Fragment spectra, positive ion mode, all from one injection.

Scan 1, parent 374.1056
374.105 100 C13H21NNaO10+ precursor
357.100 9
356.096 67 C13H19NNaO9+ loss of H2O
314.084 15 C11H17NNaO8+ loss of C2H4O2
296.074 15 C11H15NNaO7+ loss of C2H6O3
294.068 7
287.008 8
183.035 7
181.980 7
137.046 11 C4H9O5+
126.022 8
111.044 8 C6H7O2+
104.107 9 C5H14NO+
95.086 9 C7H11+
91.058 12
86.097 10 C5H12N+
84.081 31 C5H10N+
84.045 24 C4H6NO+
81.070 9 C6H9+
81.034 12 C5H5O+
73.047 26
70.066 7 C4H8N+
Interpretation: [M+Na]+ of C13H21NO10; a weak lead is CC(=O)NC1C(O)CC(O)(C(=O)O)OC1C(O)C(CO)OC(C)=O or something close to it. A better scan would help confirm this. RT 1.7 min.
Structure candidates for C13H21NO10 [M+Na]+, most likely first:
- 0.30 N-Acetyl-9-O-acetylneuraminic acid, CC(=O)NC1C(O)CC(O)(C(=O)O)OC1C(O)C(O)COC(C)=O
- 0.10 7-O-Acetyl-N-acetylneuraminic acid, CC(=O)NC1C(O)CC(O)(C(=O)O)OC1C(OC(C)=O)C(O)CO
- 0.05 CC(=O)NC1C(OC(C)=O)CC(O)(C(=O)O)OC1C(O)C(O)CO
- 0.05 CC(=O)NC1C(O)CC(O)(C(=O)O)OC1C(O)C(CO)OC(C)=O
- 0.50 none of these

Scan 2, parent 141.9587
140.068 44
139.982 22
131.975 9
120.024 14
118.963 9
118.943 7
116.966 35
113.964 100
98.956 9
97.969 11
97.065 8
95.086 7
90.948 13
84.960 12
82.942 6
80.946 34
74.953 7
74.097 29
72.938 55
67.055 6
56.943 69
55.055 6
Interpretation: Likely iron adduct ion: FeC3H4NO2+. RT 1.7 min.

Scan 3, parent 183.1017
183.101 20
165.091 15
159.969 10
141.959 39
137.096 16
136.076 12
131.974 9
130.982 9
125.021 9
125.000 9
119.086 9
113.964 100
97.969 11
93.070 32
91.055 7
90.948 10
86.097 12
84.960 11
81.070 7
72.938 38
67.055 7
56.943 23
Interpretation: Mass differences fit H2O to 165.091, CH2O2 to 137.096. By mass alone: 119.086 C9H11+, 93.070 C7H9+, 91.055 C7H7+, 81.070 C6H9+, 67.055 C5H7+. Formula: undetermined. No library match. RT 1.7 min.

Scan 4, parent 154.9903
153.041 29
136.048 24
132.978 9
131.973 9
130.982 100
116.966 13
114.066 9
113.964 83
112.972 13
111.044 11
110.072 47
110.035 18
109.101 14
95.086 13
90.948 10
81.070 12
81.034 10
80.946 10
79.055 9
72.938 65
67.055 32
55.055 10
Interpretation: Likely iron adduct ion: FeC4H7N2O+. A better scan would help confirm this. RT 1.7 min.

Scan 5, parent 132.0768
132.077 63 C4H10N3O2+ precursor
90.055 100 C3H8NO2+ loss of CH2N2
86.097 11
84.045 5
Interpretation: Likely Creatine, CN(CC(=O)O)C(=N)N (C4H9N3O2, [M+H]+). Likely class: Carboxylic acids and derivatives. RT 1.7 min.
Structure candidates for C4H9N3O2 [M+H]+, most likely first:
- 0.88 Creatine, CN(CC(=O)O)C(=N)N
- 0.12 none of these

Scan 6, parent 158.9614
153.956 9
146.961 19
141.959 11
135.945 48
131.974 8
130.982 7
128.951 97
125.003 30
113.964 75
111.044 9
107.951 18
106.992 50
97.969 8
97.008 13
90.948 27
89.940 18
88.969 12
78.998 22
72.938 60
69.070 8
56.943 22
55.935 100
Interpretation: Likely inorganic or metal-containing ion. RT 1.7 min.

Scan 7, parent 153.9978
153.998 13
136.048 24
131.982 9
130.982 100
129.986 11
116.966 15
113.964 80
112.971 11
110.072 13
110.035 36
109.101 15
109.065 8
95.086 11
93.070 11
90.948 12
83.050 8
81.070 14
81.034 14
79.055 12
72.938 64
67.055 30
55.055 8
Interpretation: Formula: undetermined. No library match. RT 1.7 min.

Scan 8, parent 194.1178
194.117 100 C11H16NO2+ precursor
188.924 15
172.952 52
170.914 16
154.942 63
136.931 46
135.044 84 C8H7O2+ loss of C3H9N
133.101 8 C10H13+ loss of CH3NO2
118.921 8
107.049 19 C7H7O+ loss of C4H9NO
105.070 11 C8H9+ loss of C3H7NO2
95.086 9 C7H11+ loss of C4H5NO2
95.049 10 C6H7O+ loss of C5H9NO
93.070 16 C7H9+
91.055 15 C7H7+
81.070 15 C6H9+
81.034 15 C5H5O+
79.055 15 C6H7+
69.071 8 C5H9+
67.055 12 C5H7+
58.066 26 C3H8N+
56.965 11
Interpretation: Likely formula C11H15NO2 ([M+H]+, ion C11H16NO2+). RT 1.7 min.

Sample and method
Species: Mus musculus
MS platform: Q Exactive
Study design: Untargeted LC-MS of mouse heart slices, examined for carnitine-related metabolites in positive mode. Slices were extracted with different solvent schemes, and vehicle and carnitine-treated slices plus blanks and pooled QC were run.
Method: C8 column, positive mode, Q Exactive
Treatment: carnitine
Material: heart slices
Extract: methanol-water (1:1)
Latitude and longitude as deposited: 35.19 N, 97.44 W
Title: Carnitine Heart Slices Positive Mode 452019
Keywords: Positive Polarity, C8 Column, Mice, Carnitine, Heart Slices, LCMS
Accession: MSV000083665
